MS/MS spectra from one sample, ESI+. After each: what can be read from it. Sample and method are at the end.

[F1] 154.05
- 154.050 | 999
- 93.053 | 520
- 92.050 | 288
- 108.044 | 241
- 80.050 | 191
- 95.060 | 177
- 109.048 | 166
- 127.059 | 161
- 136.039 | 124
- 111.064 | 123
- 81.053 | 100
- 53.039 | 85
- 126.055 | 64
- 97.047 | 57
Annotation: By mass alone: 126.055 C6H8NO2+, 108.044 C6H6NO+, 92.050 C6H6N+, 80.050 C5H6N+, 53.039 C4H5+. RT 7.0 min.

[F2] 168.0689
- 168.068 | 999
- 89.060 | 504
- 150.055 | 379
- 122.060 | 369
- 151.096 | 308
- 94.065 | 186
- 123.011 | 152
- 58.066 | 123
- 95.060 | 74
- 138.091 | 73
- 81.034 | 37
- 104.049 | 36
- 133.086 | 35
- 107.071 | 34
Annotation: By mass alone: 107.071 C4H11O3+, 89.060 C4H9O2+, 58.066 C3H8N+. RT 6.9 min.

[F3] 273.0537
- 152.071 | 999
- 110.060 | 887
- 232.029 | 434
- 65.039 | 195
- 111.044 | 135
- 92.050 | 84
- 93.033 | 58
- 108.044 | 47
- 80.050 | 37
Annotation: By mass alone: 152.071 C8H10NO2+, 111.044 C6H7O2+, 110.060 C6H8NO+, 93.033 C6H5O+, 92.050 C6H6N+, 65.039 C5H5+. RT 7.0 min.

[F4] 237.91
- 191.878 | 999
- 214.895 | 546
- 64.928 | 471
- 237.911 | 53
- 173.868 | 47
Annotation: Reads as inorganic or metal-containing ion. RT 7.0 min.

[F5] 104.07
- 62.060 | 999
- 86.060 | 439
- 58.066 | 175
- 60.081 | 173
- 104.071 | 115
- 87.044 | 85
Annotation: By mass alone: 87.044 C4H7O2+, 86.060 C4H8NO+, 62.060 C2H8NO+, 60.081 C3H10N+, 58.066 C3H8N+. RT 7.1 min.

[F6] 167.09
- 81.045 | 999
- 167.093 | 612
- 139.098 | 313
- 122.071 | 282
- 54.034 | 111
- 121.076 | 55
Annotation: By mass alone: 54.034 C3H4N+. RT 7.0 min.

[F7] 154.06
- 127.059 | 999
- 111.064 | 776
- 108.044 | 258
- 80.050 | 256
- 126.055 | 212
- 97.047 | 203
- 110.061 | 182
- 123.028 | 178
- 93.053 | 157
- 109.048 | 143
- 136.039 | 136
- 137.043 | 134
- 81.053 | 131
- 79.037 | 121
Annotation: By mass alone: 126.055 C6H8NO2+, 108.044 C6H6NO+, 80.050 C5H6N+. RT 7.1 min.

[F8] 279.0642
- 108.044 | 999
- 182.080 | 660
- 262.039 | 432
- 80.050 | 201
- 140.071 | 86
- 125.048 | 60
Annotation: By mass alone: 140.071 C7H10NO2+, 108.044 C6H6NO+, 80.050 C5H6N+. RT 7.0 min.

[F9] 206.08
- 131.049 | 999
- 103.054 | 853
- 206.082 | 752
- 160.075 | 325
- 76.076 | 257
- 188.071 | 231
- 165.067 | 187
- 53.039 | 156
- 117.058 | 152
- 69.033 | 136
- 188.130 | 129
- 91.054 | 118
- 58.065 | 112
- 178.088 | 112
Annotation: By mass alone: 103.054 C8H7+, 91.054 C7H7+, 76.076 C3H10NO+, 69.033 C4H5O+, 58.065 C3H8N+, 53.039 C4H5+. RT 7.0 min.

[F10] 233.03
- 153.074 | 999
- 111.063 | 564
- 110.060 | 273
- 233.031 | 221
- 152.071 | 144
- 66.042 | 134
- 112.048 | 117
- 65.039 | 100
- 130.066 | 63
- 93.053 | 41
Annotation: Composition C8H10NO5S+; not identified further. What was isolated is the M+1 isotope of that ion. RT 7.0 min.

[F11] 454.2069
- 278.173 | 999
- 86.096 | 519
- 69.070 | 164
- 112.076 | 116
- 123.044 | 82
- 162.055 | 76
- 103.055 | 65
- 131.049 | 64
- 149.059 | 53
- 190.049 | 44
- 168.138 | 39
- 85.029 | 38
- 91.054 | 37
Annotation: By mass alone: 123.044 C7H7O2+, 112.076 C6H10NO+, 103.055 C8H7+, 86.096 C5H12N+, 69.070 C5H9+. RT 7.0 min.

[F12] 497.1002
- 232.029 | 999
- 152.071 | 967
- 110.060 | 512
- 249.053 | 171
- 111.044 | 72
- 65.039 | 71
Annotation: By mass alone: 152.071 C8H10NO2+, 111.044 C6H7O2+, 110.060 C6H8NO+, 65.039 C5H5+. RT 7.0 min.

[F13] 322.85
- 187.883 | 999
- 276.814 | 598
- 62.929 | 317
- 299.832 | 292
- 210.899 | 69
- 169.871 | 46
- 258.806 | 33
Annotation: Reads as inorganic or metal-containing ion. RT 7.1 min.

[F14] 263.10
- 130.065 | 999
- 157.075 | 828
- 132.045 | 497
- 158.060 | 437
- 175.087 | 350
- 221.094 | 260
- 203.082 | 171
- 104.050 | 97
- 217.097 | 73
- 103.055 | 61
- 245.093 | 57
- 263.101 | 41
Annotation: By mass alone: 104.050 C7H6N+, 103.055 C8H7+. RT 7.0 min.

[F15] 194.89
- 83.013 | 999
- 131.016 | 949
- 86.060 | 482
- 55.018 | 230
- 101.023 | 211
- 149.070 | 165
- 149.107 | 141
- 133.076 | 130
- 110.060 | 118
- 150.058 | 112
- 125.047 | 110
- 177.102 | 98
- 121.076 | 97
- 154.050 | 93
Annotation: No annotation. RT 7.0 min.

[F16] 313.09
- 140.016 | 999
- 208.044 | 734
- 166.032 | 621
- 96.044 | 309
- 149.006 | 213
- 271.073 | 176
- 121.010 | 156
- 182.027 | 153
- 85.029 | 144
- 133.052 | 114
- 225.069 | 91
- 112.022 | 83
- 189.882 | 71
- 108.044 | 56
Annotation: By mass alone: 108.044 C6H6NO+, 96.044 C5H6NO+, 85.029 C4H5O2+. RT 7.0 min.

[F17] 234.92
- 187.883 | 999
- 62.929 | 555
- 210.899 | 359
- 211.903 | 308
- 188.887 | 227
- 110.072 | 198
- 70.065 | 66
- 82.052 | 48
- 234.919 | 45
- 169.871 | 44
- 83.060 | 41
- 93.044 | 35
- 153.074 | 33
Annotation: Reads as inorganic or metal-containing ion. RT 7.0 min.

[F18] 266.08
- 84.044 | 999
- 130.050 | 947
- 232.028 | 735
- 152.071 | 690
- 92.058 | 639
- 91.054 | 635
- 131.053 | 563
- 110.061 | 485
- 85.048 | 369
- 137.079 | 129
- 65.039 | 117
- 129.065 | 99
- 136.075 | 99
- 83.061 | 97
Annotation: By mass alone: 152.071 C8H10NO2+, 136.075 C8H10NO+, 130.050 C5H8NO3+, 110.061 C6H8NO+, 91.054 C7H7+, 84.044 C4H6NO+, 83.061 C4H7N2+, 65.039 C5H5+. RT 7.0 min.

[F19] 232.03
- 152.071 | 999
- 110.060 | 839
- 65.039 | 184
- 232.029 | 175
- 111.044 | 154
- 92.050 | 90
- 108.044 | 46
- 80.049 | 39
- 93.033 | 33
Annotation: Unassigned. RT 7.0 min.

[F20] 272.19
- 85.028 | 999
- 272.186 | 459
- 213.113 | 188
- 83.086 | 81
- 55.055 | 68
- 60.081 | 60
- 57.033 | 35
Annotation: By mass alone: 83.086 C6H11+, 60.081 C3H10N+, 55.055 C4H7+. RT 7.0 min.

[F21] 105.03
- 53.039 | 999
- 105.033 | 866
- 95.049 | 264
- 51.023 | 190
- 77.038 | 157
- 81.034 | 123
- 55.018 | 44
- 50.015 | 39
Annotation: By mass alone: 81.034 C5H5O+, 53.039 C4H5+, 51.023 C4H3+. RT 7.0 min.

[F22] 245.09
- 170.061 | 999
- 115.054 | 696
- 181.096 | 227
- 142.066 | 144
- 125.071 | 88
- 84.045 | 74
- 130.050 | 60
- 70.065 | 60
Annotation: By mass alone: 130.050 C5H8NO3+, 125.071 C6H9N2O+, 115.054 C9H7+, 84.045 C4H6NO+, 70.065 C4H8N+. RT 7.0 min.

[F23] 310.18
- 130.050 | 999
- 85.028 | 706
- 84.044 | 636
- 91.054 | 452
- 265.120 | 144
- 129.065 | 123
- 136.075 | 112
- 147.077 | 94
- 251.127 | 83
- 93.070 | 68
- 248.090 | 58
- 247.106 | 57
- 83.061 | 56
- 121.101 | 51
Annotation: By mass alone: 147.077 C5H11N2O3+, 121.101 C9H13+, 93.070 C7H9+, 91.054 C7H7+, 85.028 C4H5O2+, 84.044 C4H6NO+, 83.061 C4H7N2+. RT 7.0 min.

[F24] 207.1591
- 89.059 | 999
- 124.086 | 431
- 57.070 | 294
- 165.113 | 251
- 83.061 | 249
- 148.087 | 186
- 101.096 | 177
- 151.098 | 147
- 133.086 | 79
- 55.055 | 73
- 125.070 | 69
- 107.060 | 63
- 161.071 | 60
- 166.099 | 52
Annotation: By mass alone: 151.098 C7H11N4+, 148.087 C8H10N3+, 133.086 C6H13O3+, 107.060 C6H7N2+, 101.096 C6H13O+, 89.059 C4H9O2+, 83.061 C4H7N2+, 57.070 C4H9+. RT 7.1 min.

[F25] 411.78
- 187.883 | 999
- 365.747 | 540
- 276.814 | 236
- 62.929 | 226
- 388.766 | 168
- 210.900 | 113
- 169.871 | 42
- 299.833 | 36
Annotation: Reads as inorganic or metal-containing ion. RT 7.0 min.

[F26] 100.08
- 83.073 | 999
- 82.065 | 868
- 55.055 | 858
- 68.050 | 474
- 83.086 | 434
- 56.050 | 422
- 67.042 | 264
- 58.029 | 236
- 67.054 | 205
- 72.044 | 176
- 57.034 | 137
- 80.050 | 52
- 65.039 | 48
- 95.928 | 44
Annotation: Unassigned. RT 7.1 min.

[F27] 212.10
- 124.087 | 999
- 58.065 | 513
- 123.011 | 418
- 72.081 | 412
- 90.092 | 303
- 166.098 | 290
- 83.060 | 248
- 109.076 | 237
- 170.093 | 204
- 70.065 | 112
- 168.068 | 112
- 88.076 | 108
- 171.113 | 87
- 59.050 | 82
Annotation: By mass alone: 170.093 C7H12N3O2+, 90.092 C4H12NO+, 88.076 C4H10NO+, 83.060 C4H7N2+, 72.081 C4H10N+, 70.065 C4H8N+, 59.050 C3H7O+, 58.065 C3H8N+. RT 7.1 min.

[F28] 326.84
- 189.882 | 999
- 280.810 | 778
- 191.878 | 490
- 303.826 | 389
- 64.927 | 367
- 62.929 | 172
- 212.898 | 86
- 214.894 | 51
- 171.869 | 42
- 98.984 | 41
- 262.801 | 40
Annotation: Reads as inorganic or metal-containing ion. RT 7.0 min.

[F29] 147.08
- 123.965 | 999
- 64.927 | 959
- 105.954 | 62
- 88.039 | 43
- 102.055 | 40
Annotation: Reads as inorganic or metal-containing ion. RT 7.0 min.

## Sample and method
Organism or sample type: Homo sapiens
Mass spectrometer: Q Exactive
Method: pHILIC, Q Exactive, positive mode MS/MS
Smoking: NonSmoker
Clinical group: resistant hypertension patients
Extract: chloroform/methanol/water (1:3:1)
Material: urine
Study: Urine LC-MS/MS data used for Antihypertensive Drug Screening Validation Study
